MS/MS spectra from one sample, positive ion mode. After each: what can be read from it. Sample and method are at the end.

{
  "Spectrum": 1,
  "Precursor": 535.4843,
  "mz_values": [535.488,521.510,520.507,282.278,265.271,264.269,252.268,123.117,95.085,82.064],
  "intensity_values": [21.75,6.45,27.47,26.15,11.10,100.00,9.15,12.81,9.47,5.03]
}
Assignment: Fragments with one fitting formula: 123.117 C9H15+, 95.085 C7H11+. Candidate ion formulas, none certain: C33H63N2O3+ 0.11. Observed at 20.9 min.

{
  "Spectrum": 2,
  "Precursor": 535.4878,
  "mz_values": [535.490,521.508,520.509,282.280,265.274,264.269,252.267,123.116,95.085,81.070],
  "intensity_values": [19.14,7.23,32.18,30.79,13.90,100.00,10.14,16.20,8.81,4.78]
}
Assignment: Fragments with one fitting formula: 123.116 C9H15+, 95.085 C7H11+. Observed at 20.9 min.

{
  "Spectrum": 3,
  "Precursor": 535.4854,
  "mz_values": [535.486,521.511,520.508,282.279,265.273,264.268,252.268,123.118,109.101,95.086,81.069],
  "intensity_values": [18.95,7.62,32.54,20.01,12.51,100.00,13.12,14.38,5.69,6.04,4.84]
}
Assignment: Fragments with one fitting formula: 109.101 C8H13+, 95.086 C7H11+. Observed at 20.9 min.

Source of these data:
Organism listed for the study: Burkholderia cenocepacia
MS platform: impact II
Preparation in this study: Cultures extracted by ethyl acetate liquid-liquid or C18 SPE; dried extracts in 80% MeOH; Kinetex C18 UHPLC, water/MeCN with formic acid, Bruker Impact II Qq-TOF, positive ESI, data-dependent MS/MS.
Title: Burkholderia trimethoprim SCFM2vsLB
Repository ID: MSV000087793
